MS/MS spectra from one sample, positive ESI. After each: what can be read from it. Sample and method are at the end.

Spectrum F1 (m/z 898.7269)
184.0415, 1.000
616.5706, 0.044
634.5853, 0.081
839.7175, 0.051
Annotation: Tentative composition C52H101NO8P+. A better scan would help confirm this. Much of the strong signal is not assigned to this ion. RT = 1509 s

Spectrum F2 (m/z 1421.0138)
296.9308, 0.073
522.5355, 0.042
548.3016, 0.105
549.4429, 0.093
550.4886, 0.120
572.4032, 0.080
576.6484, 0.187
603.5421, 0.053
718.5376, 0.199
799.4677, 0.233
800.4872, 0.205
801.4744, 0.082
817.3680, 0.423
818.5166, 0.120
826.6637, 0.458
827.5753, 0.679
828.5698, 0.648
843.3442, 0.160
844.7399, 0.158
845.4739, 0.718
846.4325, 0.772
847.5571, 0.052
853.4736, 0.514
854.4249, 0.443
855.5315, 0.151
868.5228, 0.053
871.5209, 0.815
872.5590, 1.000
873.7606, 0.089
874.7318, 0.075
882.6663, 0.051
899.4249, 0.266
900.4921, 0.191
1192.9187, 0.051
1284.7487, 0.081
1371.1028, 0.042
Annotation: Tentative composition C77H146NO17P2+. The selected precursor is its M+2 isotope peak. RT = 1510 s

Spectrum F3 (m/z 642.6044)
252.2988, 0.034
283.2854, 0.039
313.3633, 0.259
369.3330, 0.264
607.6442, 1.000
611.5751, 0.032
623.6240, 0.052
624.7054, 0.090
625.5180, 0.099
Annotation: Tentative composition C39H80NO5+. Much of the strong signal is not assigned to this ion. RT = 1513 s

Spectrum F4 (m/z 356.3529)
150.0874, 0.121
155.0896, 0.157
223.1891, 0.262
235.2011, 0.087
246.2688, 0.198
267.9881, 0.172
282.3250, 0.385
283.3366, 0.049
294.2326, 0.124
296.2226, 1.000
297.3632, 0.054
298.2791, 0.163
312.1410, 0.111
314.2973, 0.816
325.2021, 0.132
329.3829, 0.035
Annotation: Tentative composition C22H46NO2+. Much of the strong signal is not assigned to this ion. RT = 1518 s

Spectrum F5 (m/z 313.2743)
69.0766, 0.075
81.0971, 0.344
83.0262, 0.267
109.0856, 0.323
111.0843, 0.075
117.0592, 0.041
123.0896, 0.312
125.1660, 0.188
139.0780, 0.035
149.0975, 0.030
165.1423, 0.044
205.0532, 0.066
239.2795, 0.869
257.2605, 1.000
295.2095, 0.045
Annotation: Ion formula C19H37O3+; adduct and structure open. A better scan would help confirm this. Much of the strong signal is not assigned to this ion. RT = 1519 s

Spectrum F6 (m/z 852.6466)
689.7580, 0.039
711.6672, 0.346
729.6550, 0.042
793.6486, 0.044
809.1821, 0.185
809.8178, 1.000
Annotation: Ion formula C47H92NNaO8P+; adduct and structure open. A better scan would help confirm this. Much of the strong signal is not assigned to this ion. RT = 1520 s

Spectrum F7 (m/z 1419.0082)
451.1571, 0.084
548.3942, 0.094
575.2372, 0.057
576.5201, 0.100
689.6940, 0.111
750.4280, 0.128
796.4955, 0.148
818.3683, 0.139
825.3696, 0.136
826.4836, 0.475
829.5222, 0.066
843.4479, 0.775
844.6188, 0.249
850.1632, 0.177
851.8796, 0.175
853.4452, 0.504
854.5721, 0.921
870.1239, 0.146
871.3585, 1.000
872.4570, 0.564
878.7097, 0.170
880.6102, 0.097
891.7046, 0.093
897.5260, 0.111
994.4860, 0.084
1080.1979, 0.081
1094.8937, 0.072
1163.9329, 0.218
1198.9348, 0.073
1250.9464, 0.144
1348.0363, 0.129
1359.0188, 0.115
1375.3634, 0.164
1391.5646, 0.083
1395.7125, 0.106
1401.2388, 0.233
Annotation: Tentative composition C77H146NO17P2+. Much of the strong signal is not assigned to this ion. RT = 1521 s

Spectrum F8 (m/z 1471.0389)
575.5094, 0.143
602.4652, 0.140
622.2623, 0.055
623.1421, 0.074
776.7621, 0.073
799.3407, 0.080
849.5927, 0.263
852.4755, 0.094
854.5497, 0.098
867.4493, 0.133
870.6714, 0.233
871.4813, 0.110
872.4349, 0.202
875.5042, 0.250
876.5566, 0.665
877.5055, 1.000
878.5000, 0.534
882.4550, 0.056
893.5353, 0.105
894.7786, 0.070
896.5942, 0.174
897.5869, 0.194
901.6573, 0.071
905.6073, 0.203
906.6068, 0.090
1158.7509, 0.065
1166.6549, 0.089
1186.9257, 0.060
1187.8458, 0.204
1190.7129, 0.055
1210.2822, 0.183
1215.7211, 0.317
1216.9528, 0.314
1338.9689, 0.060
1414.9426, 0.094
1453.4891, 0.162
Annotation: Tentative composition C81H150NO17P2+. Much of the strong signal is not assigned to this ion. RT = 1521 s

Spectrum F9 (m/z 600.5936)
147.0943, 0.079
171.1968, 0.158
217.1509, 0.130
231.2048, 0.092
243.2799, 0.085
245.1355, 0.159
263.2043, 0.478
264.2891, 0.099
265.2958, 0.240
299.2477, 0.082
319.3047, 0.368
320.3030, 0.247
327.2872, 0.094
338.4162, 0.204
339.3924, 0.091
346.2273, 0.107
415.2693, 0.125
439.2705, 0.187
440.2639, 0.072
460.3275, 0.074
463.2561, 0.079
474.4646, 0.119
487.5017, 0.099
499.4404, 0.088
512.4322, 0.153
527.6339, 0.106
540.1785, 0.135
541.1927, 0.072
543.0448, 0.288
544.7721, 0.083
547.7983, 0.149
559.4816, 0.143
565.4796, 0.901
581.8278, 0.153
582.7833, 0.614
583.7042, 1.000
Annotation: Tentative composition C37H78NO4+. A better scan would help confirm this. Much of the strong signal is not assigned to this ion. RT = 1523 s

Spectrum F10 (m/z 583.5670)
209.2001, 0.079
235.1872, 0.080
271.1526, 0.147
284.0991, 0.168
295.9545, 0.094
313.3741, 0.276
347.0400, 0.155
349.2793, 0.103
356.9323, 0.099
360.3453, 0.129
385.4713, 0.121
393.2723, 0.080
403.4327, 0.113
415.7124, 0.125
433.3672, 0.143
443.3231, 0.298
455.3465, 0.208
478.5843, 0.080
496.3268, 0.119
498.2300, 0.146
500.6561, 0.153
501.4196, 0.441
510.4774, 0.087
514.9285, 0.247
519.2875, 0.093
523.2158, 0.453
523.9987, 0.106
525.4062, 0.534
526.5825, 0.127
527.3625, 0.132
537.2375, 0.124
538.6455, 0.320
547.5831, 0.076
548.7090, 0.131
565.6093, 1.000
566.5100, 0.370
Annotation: Tentative composition C37H75O4+. A better scan would help confirm this. Much of the strong signal is not assigned to this ion. RT = 1525 s

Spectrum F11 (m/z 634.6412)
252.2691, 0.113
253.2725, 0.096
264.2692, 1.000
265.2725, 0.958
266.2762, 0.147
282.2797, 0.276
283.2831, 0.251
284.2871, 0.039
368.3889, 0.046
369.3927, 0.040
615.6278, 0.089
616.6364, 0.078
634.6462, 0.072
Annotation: Likely inorganic or metal-containing ion. A better scan would help confirm this. Estimated probability 0.78. RT = 1529 s

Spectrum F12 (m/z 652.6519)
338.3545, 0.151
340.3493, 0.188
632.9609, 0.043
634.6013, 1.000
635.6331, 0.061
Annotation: Tentative composition C42H84NO3+. The selected precursor is its M+2 isotope peak. RT = 1530 s

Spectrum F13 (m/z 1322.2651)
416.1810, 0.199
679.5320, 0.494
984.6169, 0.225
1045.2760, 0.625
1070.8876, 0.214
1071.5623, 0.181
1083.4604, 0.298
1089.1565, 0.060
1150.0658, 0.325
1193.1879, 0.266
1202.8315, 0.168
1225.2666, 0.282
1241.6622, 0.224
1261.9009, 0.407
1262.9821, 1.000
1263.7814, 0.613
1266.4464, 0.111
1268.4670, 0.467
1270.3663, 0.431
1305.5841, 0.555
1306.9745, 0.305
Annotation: Tentative composition C84H166N2NaO6+. This ion alone may not settle the call. Much of the strong signal is not assigned to this ion. RT = 1531 s

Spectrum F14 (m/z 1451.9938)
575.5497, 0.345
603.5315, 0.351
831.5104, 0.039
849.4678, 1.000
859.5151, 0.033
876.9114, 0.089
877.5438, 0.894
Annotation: Tentative composition C79H146NaO17P2+. A better scan would help confirm this. Much of the strong signal is not assigned to this ion. RT = 1534 s

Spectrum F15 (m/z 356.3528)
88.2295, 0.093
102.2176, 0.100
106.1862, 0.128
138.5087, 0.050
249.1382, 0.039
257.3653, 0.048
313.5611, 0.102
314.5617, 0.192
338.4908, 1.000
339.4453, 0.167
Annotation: Ion formula C22H46NO2+; adduct and structure open. A better scan would help confirm this. Much of the strong signal is not assigned to this ion. RT = 1535 s

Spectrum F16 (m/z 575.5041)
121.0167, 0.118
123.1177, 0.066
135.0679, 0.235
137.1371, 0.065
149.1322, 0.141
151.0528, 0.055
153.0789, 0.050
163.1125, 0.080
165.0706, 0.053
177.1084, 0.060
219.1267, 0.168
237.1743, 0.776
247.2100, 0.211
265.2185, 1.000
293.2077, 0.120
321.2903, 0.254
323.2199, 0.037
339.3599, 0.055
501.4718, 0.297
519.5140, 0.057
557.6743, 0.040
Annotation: Tentative composition C37H67O4+. A better scan would help confirm this. Much of the strong signal is not assigned to this ion. RT = 1538 s

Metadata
Organism or sample type: Homo sapiens
MS platform: LTQ Orbitrap Velos
Strain: HEK293T
Treatment: viral protein orf10 plasmid
Material: cells
Time: 48 h
Dataset: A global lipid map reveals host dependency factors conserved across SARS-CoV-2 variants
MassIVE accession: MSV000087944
